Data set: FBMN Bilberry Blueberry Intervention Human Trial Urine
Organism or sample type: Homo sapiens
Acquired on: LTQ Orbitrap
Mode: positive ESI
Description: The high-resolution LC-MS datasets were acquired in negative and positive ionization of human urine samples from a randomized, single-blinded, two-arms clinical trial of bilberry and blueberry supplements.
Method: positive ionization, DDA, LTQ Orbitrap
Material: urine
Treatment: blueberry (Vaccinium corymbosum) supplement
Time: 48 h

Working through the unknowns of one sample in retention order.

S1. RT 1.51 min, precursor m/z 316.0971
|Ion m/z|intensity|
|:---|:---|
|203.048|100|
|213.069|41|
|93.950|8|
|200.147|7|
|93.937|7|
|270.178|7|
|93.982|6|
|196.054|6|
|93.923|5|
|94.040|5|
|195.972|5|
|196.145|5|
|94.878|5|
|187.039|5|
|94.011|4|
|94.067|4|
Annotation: Candidate ion formulas, none certain: C20H14NO3+, score 0.60. If C20H14NO3+: assigned ions: 213.069 C17H9+, 187.039 C11H7O3+.

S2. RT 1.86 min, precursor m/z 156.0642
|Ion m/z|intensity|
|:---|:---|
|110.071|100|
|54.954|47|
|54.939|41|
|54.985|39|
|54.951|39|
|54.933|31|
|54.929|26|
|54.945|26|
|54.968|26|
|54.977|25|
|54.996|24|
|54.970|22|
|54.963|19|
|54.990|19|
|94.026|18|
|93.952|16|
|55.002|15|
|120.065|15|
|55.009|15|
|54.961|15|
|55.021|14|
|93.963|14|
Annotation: No confident match or formula.

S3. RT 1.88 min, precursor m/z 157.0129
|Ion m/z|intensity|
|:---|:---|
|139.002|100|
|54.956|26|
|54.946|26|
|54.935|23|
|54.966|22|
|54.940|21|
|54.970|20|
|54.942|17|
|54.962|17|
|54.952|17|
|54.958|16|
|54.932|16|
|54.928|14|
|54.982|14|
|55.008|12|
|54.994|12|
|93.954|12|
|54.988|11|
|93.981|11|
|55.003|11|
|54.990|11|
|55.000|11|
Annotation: The ion is C6H5O5+. Much of the strong signal is not assigned to this ion.

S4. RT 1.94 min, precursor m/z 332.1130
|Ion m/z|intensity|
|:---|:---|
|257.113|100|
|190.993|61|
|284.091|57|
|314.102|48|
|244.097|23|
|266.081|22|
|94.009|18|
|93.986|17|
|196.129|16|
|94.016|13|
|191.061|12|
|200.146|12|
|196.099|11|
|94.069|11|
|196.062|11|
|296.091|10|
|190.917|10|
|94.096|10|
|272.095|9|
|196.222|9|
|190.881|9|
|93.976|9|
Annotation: Tentative composition C17H18NO6+. Another ion of the same compound would help confirm this. Much of the strong signal is not assigned to this ion.

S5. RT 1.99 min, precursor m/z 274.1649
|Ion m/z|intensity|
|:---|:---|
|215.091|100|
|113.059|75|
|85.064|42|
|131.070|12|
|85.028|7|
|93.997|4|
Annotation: Tentative composition C13H24NO5+. This scan alone may not settle the call. Confidence 0.69.
Peak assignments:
  m/z 85.028 C4H5O2+
  m/z 85.064 C5H9O+
  m/z 113.059 C6H9O2+
  m/z 131.070 C6H11O3+
  m/z 215.091 C10H15O5+

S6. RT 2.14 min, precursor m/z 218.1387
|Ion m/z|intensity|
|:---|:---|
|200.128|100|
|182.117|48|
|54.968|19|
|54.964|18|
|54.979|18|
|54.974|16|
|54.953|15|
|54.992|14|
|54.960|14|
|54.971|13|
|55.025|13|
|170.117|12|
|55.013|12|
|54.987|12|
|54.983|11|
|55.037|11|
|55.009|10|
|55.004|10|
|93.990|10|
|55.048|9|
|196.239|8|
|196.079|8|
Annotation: The ion is C10H20NO4+. Much of the strong signal is not assigned to this ion.

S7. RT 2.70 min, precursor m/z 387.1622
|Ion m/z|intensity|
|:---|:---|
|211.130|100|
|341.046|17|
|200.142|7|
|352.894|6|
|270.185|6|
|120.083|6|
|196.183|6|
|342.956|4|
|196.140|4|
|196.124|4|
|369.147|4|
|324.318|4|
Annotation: Tentative composition C16H28NaO9+. Confidence 0.54.
Peak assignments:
  m/z 211.130 C10H20NaO3+

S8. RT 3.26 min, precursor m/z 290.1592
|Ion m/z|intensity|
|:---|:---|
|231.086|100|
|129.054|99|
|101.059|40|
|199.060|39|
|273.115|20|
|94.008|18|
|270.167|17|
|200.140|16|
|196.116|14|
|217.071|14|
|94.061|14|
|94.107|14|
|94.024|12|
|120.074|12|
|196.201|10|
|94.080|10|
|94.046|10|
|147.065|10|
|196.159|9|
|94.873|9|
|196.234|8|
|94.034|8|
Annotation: Tentative composition C13H24NO6+. Confidence 0.87.
Peak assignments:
  m/z 101.059 C5H9O2+
  m/z 129.054 C6H9O3+
  m/z 147.065 C6H11O4+
  m/z 217.071 C9H13O6+
  m/z 231.086 C10H15O6+

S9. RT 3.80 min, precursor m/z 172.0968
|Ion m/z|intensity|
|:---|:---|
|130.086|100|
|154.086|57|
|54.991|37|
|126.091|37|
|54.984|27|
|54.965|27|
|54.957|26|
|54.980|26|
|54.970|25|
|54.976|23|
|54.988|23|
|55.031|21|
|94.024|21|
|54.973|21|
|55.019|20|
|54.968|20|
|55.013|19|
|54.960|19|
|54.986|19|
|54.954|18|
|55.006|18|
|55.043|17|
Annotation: Ion C8H14NO3+, likely [M+H]+ of C8H13NO3; structure open. Much of the strong signal is not assigned to this ion.

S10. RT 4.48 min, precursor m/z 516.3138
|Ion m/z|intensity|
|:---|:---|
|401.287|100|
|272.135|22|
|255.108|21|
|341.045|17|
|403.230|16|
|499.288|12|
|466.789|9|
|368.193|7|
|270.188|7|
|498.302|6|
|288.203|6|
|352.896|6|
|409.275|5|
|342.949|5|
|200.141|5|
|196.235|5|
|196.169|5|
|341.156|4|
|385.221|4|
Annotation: Ion C22H42N7O7+, likely [M+H]+ of C22H41N7O7; structure open. Confidence 0.73.
Peak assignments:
  m/z 196.169 C12H22NO+
  m/z 255.108 C10H15N4O4+
  m/z 270.188 C7H24N7O4+
  m/z 272.135 C10H18N5O4+
  m/z 341.156 C13H21N6O5+
  m/z 368.193 C16H26N5O5+
  m/z 401.287 C18H37N6O4+
  m/z 403.230 C16H31N6O6+
  m/z 409.275 C16H37N6O6+
  m/z 498.302 C22H40N7O6+
  m/z 499.288 C22H39N6O7+

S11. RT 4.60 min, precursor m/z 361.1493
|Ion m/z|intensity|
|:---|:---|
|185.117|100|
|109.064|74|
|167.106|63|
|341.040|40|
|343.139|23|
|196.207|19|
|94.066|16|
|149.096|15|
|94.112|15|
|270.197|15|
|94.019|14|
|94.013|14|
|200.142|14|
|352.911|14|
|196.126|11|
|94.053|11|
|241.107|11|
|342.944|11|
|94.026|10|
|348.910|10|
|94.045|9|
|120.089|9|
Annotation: Tentative composition C16H25O9+. Confidence 0.90.
Peak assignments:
  m/z 109.064 C7H9O+
  m/z 149.096 C10H13O+
  m/z 167.106 C10H15O2+
  m/z 185.117 C10H17O3+
  m/z 241.107 C12H17O5+
  m/z 343.139 C16H23O8+

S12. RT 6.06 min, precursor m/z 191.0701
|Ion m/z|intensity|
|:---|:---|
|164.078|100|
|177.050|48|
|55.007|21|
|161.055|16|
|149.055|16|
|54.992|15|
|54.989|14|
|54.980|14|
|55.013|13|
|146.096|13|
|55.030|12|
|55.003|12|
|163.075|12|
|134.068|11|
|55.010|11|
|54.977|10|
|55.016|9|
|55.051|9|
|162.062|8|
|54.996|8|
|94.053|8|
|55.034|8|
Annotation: Tentative composition C11H11O3+. This scan alone may not settle the call. Much of the strong signal is not assigned to this ion.

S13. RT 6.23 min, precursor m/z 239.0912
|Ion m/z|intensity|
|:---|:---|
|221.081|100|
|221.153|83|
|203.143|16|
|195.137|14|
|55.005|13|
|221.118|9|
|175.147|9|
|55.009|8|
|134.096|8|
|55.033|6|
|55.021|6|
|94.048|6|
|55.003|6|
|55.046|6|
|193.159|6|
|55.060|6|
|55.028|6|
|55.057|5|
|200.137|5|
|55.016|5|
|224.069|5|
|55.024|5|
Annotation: The ion is C12H15O5+. Much of the strong signal is not assigned to this ion.

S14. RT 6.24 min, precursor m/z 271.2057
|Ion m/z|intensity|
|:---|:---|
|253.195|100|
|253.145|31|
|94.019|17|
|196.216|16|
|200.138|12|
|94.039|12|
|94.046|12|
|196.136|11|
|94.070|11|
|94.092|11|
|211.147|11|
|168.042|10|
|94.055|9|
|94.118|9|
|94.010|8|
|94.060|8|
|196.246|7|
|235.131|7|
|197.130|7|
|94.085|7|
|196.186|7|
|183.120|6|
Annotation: Precursor loses H2O to 253.195.

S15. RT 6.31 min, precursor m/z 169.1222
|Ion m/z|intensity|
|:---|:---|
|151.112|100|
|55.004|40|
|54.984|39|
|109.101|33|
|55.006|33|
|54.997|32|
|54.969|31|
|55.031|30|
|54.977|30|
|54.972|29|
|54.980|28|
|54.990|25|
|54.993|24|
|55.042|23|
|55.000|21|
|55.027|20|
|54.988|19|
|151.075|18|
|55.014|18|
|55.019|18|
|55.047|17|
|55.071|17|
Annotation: The ion is C10H17O2+. Much of the strong signal is not assigned to this ion.

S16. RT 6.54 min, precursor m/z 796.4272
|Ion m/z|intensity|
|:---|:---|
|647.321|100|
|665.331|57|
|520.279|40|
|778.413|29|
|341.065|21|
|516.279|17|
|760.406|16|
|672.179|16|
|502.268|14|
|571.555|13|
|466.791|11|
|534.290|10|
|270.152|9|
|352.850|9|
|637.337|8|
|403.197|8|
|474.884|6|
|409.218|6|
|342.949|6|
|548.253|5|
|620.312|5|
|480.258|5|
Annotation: Tentative composition C45H58N5O8+. Confidence 0.67.
Possible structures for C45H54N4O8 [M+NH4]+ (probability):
  Vinorelbine, CCC1=CC2CN(C1)Cc1c([nH]c3ccccc13)C(C(=O)OC)(c1cc3c(cc1OC)N(C)C1C(O)(C(=O)OC)C(OC(C)=O)C4(CC)C=CCN5CCC31C54)C2 0.24
  not listed 0.76
Peak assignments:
  m/z 341.065 C18H13O7+
  m/z 403.197 C20H27N4O5+
  m/z 502.268 C30H36N3O4+
  m/z 516.279 C26H38N5O6+
  m/z 520.279 C30H38N3O5+
  m/z 534.290 C26H40N5O7+
  m/z 548.253 C34H34N3O4+
  m/z 637.337 C38H45N4O5+
  m/z 647.321 C39H43N4O5+
  m/z 665.331 C39H45N4O6+
  m/z 760.406 C45H54N5O6+
  m/z 778.413 C45H56N5O7+

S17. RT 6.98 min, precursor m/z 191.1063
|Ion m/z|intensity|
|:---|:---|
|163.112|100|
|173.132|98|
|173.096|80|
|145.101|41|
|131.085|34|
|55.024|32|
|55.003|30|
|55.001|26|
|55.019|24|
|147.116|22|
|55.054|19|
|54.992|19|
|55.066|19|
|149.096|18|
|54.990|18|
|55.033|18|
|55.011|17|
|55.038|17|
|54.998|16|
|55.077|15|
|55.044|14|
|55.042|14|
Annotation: Ion C12H15O2+, likely [M+H]+ of C12H14O2; structure open. Much of the strong signal is not assigned to this ion.

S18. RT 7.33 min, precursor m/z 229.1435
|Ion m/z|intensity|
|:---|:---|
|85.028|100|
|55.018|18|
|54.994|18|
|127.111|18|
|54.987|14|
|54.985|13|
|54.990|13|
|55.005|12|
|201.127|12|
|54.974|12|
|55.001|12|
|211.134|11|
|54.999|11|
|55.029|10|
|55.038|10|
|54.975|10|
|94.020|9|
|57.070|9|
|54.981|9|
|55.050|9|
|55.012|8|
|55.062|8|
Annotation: Ion C12H21O4+, likely [M+H]+ of C12H20O4; structure open.

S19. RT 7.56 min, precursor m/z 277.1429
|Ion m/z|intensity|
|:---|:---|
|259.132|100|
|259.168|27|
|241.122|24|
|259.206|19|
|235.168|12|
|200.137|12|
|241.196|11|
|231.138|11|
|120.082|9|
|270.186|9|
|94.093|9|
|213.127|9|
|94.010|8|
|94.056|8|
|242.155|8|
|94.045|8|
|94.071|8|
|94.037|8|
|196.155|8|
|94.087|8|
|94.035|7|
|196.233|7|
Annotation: Ion C16H21O4+, likely [M+H]+ of C16H20O4; structure open. Confidence 0.75.
Peak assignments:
  m/z 213.127 C15H17O+
  m/z 241.122 C16H17O2+
  m/z 259.132 C16H19O3+

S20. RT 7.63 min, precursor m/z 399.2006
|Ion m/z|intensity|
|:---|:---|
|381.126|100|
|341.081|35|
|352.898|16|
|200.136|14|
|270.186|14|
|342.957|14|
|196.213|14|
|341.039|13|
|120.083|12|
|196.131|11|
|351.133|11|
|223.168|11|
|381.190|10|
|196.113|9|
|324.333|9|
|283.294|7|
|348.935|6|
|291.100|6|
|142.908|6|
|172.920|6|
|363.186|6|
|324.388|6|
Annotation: Precursor loses H2O to 381.190, C6H8O6 to 223.168.

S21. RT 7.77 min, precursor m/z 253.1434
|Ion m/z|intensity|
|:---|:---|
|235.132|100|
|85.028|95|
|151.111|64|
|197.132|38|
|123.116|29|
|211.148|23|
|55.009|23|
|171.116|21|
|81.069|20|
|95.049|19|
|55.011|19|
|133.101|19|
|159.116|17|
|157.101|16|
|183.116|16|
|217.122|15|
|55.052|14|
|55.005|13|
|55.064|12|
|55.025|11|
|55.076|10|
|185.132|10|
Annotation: Tentative composition C14H21O4+. Confidence 0.90.
Peak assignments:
  m/z 81.069 C6H9+
  m/z 85.028 C4H5O2+
  m/z 95.049 C6H7O+
  m/z 123.116 C9H15+
  m/z 133.101 C10H13+
  m/z 151.111 C10H15O+
  m/z 157.101 C12H13+
  m/z 159.116 C12H15+
  m/z 171.116 C13H15+
  m/z 217.122 C14H17O2+
  m/z 235.132 C14H19O3+

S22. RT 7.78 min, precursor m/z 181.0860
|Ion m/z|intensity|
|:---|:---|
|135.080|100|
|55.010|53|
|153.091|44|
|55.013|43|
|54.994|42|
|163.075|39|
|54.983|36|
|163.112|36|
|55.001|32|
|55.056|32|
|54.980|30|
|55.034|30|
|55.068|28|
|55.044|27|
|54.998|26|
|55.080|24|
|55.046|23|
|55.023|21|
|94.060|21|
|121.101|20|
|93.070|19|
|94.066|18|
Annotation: The ion is C10H13O3+. Much of the strong signal is not assigned to this ion.
